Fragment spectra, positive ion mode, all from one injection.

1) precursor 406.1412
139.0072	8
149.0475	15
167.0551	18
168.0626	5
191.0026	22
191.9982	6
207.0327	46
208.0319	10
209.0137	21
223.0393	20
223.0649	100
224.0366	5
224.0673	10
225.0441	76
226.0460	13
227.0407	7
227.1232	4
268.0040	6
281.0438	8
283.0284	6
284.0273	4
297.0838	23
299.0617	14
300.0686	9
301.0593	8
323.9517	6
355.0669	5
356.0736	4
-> Likely siloxane background ion. It comes off at 5.5 min.

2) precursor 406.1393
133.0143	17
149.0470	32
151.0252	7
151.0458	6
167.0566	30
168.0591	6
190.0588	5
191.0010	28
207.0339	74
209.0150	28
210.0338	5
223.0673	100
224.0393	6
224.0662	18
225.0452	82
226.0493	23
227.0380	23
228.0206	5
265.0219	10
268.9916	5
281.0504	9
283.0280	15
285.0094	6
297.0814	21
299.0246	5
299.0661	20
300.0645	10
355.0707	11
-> Likely siloxane background ion. It comes off at 5.5 min.

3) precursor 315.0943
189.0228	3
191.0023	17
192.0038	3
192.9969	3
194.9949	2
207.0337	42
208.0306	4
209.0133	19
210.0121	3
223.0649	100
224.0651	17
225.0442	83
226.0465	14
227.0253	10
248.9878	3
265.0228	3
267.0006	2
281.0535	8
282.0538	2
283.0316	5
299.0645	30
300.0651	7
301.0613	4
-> Likely siloxane background ion. It comes off at 5.6 min.

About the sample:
Organism or sample type: Paraeggerthella hongkongensis
Acquired on: maXis
Preparation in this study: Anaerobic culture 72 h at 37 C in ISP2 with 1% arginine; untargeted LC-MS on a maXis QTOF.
Setting: anaerobic, 37 C
Method: maXis
Medium: ISP2 with 1% arginine
Time: 72 h
Strain: RC22A
Project: UCSF E lenta cultures of 30 isolates
Accession: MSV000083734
